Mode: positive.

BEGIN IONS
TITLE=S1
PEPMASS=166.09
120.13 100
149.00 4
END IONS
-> The ion is C9H12NO2+. This scan alone may not settle the call. Retention time: 15.0 min. Energy setting: 35.

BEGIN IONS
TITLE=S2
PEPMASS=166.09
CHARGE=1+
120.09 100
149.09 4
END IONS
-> Tentative composition C9H12NO2+. Retention time: 14.9 min. Energy setting: 35.

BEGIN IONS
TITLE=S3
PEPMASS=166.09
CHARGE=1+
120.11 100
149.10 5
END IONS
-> Tentative composition C9H12NO2+. This scan alone may not settle the call. Retention time: 14.8 min. Energy setting: 35.

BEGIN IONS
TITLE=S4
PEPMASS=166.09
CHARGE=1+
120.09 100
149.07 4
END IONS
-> The ion is C9H12NO2+. This scan alone may not settle the call. Retention time: 14.9 min. Energy setting: 35.

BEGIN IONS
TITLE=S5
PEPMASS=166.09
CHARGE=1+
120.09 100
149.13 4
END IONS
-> Tentative composition C9H12NO2+. This scan alone may not settle the call. Retention time: 14.9 min. Energy setting: 35.

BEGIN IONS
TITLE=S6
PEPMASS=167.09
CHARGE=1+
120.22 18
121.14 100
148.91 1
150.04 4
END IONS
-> Tentative composition C9H12NO2+. What was isolated is the M+1 isotope of that ion. Retention time: 14.9 min. Energy setting: 35.

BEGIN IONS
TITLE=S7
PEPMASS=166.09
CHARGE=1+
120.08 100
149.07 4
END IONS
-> The ion is C9H12NO2+. This scan alone may not settle the call. Retention time: 15.0 min. Energy setting: 35.

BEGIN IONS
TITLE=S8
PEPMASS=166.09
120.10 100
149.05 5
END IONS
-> Tentative composition C9H12NO2+. Retention time: 15.0 min. Energy setting: 35.

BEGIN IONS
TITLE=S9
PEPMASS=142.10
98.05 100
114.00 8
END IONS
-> Tentative composition C6H12N3O+. This scan alone may not settle the call. Retention time: 14.8 min. Energy setting: 35.

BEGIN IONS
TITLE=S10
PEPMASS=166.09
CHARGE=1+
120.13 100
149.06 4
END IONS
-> Tentative composition C9H12NO2+. This scan alone may not settle the call. Retention time: 14.8 min. Energy setting: 35.

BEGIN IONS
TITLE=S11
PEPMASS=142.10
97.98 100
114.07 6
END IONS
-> Tentative composition C6H12N3O+. This scan alone may not settle the call. Retention time: 14.8 min. Energy setting: 35.

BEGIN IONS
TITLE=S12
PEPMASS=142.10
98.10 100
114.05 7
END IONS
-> Tentative composition C6H12N3O+. Retention time: 15.0 min. Energy setting: 35.

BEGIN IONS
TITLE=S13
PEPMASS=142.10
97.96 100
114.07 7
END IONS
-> Tentative composition C6H12N3O+. This scan alone may not settle the call. The spectrum may be mixed. Retention time: 14.9 min. Energy setting: 35.

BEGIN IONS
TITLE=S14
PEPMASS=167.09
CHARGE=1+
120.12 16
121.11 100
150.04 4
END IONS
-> Tentative composition C9H12NO2+. What was isolated is the M+1 isotope of that ion. Retention time: 14.9 min. Energy setting: 35.

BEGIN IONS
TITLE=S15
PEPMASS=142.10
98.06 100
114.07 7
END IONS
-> Tentative composition C6H12N3O+. This scan alone may not settle the call. Retention time: 14.9 min. Energy setting: 35.

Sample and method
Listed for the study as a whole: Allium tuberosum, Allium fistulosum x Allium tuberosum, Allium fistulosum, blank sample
MS platform: LTQ-FT (Thermo Fisher Scientific)
Run details: organism: Allium fistulosum x Allium tuberosum; tissue: leaf; cultivar: Nakamidori
Title: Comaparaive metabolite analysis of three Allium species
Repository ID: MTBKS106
